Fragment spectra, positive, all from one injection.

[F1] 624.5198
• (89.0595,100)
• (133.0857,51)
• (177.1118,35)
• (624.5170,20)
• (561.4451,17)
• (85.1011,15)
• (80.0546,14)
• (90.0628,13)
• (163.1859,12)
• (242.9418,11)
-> C37H70NO6+; most likely C37H66O6 as [M+NH4]+. No structure assigned. The spectrum may be mixed. tR 6.7 min. Collision energy 35.
Peak formulas, by exact mass: 85.1011 C6H13+; 624.5170 C37H70NO6+ (precursor)

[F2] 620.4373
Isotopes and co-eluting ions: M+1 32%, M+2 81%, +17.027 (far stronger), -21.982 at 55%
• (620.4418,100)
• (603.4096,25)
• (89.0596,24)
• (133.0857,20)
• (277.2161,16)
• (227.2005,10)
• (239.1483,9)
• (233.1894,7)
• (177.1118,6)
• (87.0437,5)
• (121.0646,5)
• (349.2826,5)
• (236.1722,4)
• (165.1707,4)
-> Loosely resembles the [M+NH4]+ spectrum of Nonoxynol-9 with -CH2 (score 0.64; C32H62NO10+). Neutral losses: NH3 to 603.4096. Fragments with one fitting formula: 121.0646 C8H9O+, 89.0596 C4H9O2+, 87.0437 C4H7O2+. tR 6.7 min. Collision energy 35.

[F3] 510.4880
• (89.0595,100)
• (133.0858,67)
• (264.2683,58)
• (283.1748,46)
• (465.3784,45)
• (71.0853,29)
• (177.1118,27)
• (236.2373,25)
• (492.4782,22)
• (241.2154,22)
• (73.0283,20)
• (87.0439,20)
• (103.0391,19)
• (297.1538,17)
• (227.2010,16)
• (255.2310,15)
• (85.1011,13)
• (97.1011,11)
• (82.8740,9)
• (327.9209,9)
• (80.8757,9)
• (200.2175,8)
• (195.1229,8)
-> Ion formula probably C32H64NO3+. The spectrum may be mixed. tR 6.7 min. Collision energy 35.
Candidates for C32H63NO3 [M+H]+, with the chance of each: N-myristoyl-3-ketodihydrosphingosine, CCCCCCCCCCCCCCCC(=O)C(CO)NC(=O)CCCCCCCCCCCCC: 0.18; something else: 0.82
Peak formulas, by exact mass: 71.0853 C5H11+; 73.0283 C3H5O2+; 85.1011 C6H13+; 87.0439 C4H7O2+; 97.1011 C7H13+; 103.0391 C4H7O3+; 227.2010 C14H27O2+; 236.2373 C16H30N+; 241.2154 C15H29O2+; 255.2310 C16H31O2+; 264.2683 C18H34N+; 492.4782 C32H62NO2+ (loss of H2O)

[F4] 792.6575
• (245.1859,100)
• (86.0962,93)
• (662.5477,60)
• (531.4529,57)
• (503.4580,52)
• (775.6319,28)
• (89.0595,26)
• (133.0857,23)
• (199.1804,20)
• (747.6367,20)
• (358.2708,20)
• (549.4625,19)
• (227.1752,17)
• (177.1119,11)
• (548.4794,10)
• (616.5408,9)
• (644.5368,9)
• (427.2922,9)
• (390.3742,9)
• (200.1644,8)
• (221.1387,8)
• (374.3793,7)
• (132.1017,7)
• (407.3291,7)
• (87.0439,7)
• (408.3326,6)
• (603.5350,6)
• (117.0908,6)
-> C45H86N5O6+; most likely C45H82N4O6 as [M+NH4]+. No structure assigned. The spectrum may be mixed. tR 6.7 min. Collision energy 35.
Peak formulas, by exact mass: 86.0962 C5H12N+; 87.0439 C4H7O2+; 117.0908 C6H13O2+; 132.1017 C6H14NO2+; 199.1804 C11H23N2O+; 200.1644 C11H22NO2+; 227.1752 C12H23N2O2+; 245.1859 C12H25N2O3+; 503.4580 C32H59N2O2+; 531.4529 C33H59N2O3+; 549.4625 C33H61N2O4+; 603.5350 C39H71O4+; 616.5408 C38H70N3O3+; 747.6367 C44H83N4O5+ (loss of CH3NO); 775.6319 C45H83N4O6+ (loss of NH3)

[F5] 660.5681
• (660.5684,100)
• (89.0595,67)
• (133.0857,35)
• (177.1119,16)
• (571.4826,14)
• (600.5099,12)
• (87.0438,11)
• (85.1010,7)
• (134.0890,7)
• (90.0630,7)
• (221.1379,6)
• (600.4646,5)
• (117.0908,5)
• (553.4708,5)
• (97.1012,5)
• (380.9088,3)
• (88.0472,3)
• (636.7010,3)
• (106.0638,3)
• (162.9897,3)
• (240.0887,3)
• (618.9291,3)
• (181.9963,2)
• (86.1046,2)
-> Fragments with one fitting formula: 117.0908 C6H13O2+, 97.1012 C7H13+, 89.0595 C4H9O2+, 87.0438 C4H7O2+, 85.1010 C6H13+. The spectrum may be mixed. tR 6.7 min. Collision energy 35.

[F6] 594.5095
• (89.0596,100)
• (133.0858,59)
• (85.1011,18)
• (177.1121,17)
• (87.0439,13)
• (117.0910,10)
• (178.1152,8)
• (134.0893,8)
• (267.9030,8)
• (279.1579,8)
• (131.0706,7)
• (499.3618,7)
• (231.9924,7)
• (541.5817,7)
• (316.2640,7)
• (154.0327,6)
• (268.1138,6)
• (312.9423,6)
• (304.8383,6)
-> C36H68NO5+; most likely C36H64O5 as [M+NH4]+. No structure assigned. A better scan would help confirm this. The spectrum may be mixed. tR 6.7 min. Collision energy 35.
Peak formulas, by exact mass: 85.1011 C6H13+; 87.0439 C4H7O2+; 117.0910 C6H13O2+; 131.0706 C6H11O3+; 279.1579 C16H23O4+; 316.2640 C21H34NO+

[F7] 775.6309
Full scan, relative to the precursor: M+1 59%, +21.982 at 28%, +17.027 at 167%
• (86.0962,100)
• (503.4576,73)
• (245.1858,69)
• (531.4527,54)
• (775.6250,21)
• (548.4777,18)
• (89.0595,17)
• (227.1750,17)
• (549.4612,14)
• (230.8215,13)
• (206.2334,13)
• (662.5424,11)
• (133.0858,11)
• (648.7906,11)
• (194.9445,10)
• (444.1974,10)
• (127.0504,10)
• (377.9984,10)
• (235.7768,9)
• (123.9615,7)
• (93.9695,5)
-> C45H83N4O6+; most likely C45H82N4O6 as [M+H]+. No structure assigned. tR 6.7 min. Collision energy 35.
Peak formulas, by exact mass: 86.0962 C5H12N+; 127.0504 C5H7N2O2+; 227.1750 C12H23N2O2+; 245.1858 C12H25N2O3+; 503.4576 C32H59N2O2+; 531.4527 C33H59N2O3+; 548.4777 C33H62N3O3+; 549.4612 C33H61N2O4+; 775.6250 C45H83N4O6+ (precursor)

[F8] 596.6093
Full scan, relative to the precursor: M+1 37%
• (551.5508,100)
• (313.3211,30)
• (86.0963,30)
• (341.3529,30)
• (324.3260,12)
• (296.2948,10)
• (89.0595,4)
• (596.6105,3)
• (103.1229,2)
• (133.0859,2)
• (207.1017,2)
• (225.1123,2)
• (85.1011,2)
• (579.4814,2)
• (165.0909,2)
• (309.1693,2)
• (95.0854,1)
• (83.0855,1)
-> Formula candidates: C37H78N3O2+ (86% of fragment height). Under C37H78N3O2+: peaks explained: 551.5508 C35H71N2O2+, 341.3529 C21H45N2O+, 324.3260 C21H42NO+, 313.3211 C19H41N2O+, 296.2948 C19H38NO+, 86.0963 C5H12N+. Neutral losses: C2H7N to 551.5508. tR 6.7 min. Collision energy 35.

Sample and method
Species: Homo sapiens
Instrument: Obitrap ID-X Tribrid
Method: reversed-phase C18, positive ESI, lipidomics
Clinical group: deceased body donor
Decomposition stage: Skeletonised
Time: 834 days post-mortem
Material: tibial bone
Title: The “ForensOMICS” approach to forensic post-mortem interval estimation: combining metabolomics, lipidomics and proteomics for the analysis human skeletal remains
